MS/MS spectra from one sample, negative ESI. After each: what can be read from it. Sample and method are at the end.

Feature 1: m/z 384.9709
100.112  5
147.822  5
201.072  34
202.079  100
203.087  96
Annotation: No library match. Candidate ion formulas, none certain: C16H11Cl2O5S-, score 0.16. It comes off at 1.7 min. Energy setting: 40.

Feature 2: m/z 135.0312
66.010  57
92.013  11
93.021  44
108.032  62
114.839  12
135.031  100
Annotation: Composition C5H3N4O-; not identified further. The spectrum may be mixed. It comes off at 1.8 min. Energy setting: 10.

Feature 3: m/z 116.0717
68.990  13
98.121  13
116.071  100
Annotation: Best ion formula, uncertain: C5H10NO2-. This scan alone may not settle the call. It comes off at 1.7 min. Energy setting: 30.

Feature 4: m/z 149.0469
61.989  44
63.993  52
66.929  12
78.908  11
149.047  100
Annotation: Best ion formula, uncertain: C6H5N4O-. The spectrum may be mixed. It comes off at 1.7 min. Energy setting: 10.

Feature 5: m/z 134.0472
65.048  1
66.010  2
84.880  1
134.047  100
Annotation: Composition C5H4N5-; not identified further. It comes off at 1.8 min. Energy setting: 10.

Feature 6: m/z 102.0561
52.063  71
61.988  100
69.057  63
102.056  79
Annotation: Best ion formula, uncertain: C4H8NO2-. Much of the strong signal is not assigned to this ion. The spectrum may be mixed. It comes off at 1.7 min. Energy setting: 50.

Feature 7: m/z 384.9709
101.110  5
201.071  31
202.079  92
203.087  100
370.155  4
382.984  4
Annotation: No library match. Candidate ion formulas, none certain: C16H11Cl2O5S-, score 0.21. It comes off at 1.8 min. Energy setting: 40.

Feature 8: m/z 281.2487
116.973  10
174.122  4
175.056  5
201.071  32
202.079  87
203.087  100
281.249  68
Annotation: Composition C18H33O2-; not identified further. Much of the strong signal is not assigned to this ion. It comes off at 1.8 min. Energy setting: 40.

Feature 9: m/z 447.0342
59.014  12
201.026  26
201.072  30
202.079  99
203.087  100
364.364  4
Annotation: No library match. Formula: undetermined. By mass alone: 59.014 C2H3O2-. It comes off at 1.7 min. Energy setting: 40.

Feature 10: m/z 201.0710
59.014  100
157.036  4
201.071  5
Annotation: Best ion formula, uncertain: C16H9-. May be an in-source fragment. Much of the strong signal is not assigned to this ion. The spectrum may be mixed. It comes off at 1.7 min. Energy setting: 40.

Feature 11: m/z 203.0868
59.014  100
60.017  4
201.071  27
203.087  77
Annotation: Best ion formula, uncertain: C16H11-. May be an in-source fragment. The spectrum may be mixed. It comes off at 1.7 min. Energy setting: 40.

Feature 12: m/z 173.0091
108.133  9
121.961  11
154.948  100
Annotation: Best ion formula, uncertain: C6H5O6-. Much of the strong signal is not assigned to this ion. The spectrum may be mixed. It comes off at 1.7 min. Energy setting: 40.

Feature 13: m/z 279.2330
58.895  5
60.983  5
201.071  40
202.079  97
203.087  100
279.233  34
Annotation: Best ion formula, uncertain: C18H31O2-. Much of the strong signal is not assigned to this ion. It comes off at 1.8 min. Energy setting: 40.

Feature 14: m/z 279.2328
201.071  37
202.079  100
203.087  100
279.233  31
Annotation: Best ion formula, uncertain: C18H31O2-. Much of the strong signal is not assigned to this ion. It comes off at 1.7 min. Energy setting: 40.

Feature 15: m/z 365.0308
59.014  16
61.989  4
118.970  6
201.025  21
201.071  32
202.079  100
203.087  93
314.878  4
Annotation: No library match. Candidate ion formulas, none certain: C22H12Cl2F-, score 0.13. By mass alone: 59.014 C2H3O2-. It comes off at 1.7 min. Energy setting: 40.

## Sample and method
MS platform: Thermo Orbitrap Exploris 120
Preparation in this study: 25 mg colon homogenized in 80% methanol, extracted at -20°C, dried, reconstituted; HILIC (Atlantis BEH Z-HILIC) LC-MS on Orbitrap Exploris 120, negative ESI, m/z 70-1050; pooled QC.
Sample: run type: pooled QC; method: QC scan range m/z 70-1050; chromatography: HILIC; Atlantis Premier BEH Z-HILIC Column (2.1 × 100 mm, 1.7 μm); material: Colon
Study: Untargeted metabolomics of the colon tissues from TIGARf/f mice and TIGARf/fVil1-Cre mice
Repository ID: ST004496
